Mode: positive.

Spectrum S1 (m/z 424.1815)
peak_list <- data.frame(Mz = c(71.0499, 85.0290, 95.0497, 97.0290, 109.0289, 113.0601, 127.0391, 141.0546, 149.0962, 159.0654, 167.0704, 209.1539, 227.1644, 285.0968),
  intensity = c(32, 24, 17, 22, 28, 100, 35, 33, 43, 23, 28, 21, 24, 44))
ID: Likely formula C17H26O11 ([M+NH4]+, ion C17H30NO11+). CE 27.5.
Assigned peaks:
  m/z 227.1644 C13H23O3+
  m/z 209.1539 C13H21O2+
  m/z 167.0704 C9H11O3+
  m/z 159.0654 C7H11O4+
  m/z 149.0962 C10H13O+
  m/z 141.0546 C7H9O3+
  m/z 127.0391 C6H7O3+
  m/z 113.0601 C6H9O2+
  m/z 109.0289 C6H5O2+
  m/z 97.0290 C5H5O2+
  m/z 95.0497 C6H7O+
  m/z 85.0290 C4H5O2+
  m/z 71.0499 C4H7O+

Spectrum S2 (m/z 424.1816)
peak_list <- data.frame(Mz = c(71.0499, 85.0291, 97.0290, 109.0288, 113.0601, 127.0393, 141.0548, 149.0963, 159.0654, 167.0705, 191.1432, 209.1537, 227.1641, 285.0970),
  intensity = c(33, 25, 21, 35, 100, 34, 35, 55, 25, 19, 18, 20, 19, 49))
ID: Likely formula C17H26O11 ([M+NH4]+, ion C17H30NO11+). CE 27.5.
Assigned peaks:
  m/z 227.1641 C13H23O3+
  m/z 209.1537 C13H21O2+
  m/z 191.1432 C13H19O+
  m/z 167.0705 C9H11O3+
  m/z 159.0654 C7H11O4+
  m/z 149.0963 C10H13O+
  m/z 141.0548 C7H9O3+
  m/z 127.0393 C6H7O3+
  m/z 113.0601 C6H9O2+
  m/z 109.0288 C6H5O2+
  m/z 97.0290 C5H5O2+
  m/z 85.0291 C4H5O2+
  m/z 71.0499 C4H7O+

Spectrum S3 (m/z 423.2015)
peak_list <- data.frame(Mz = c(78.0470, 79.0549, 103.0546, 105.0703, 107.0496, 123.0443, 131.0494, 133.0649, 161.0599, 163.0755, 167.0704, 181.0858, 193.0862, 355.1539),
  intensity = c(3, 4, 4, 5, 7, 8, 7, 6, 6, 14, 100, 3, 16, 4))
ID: Tentatively 5,5'-Dimethoxysecoisolariciresinol, COc1cc(CC(CO)C(CO)Cc2cc(OC)c(O)c(OC)c2)cc(OC)c1O (C22H30O8, [M+H]+). Class: Dibenzylbutane lignans. CE 27.5.
Assigned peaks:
  m/z 355.1539 C21H23O5+ loss of CH8O3
  m/z 193.0862 C11H13O3+
  m/z 167.0704 C9H11O3+
  m/z 163.0755 C10H11O2+
  m/z 161.0599 C10H9O2+
  m/z 133.0649 C9H9O+
  m/z 131.0494 C9H7O+
  m/z 123.0443 C7H7O2+
  m/z 107.0496 C7H7O+
  m/z 105.0703 C8H9+
  m/z 103.0546 C8H7+
Structure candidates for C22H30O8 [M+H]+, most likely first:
  5,5'-Dimethoxysecoisolariciresinol, COc1cc(CC(CO)C(CO)Cc2cc(OC)c(O)c(OC)c2)cc(OC)c1O: 0.55
  COc1cc(CC(O)C(O)CC(O)CCc2cc(OC)c(O)c(OC)c2)ccc1O: 0.04
  other: 0.41

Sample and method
Source given for the study: Melia azedarach
Acquired on: Q Exactive
Title: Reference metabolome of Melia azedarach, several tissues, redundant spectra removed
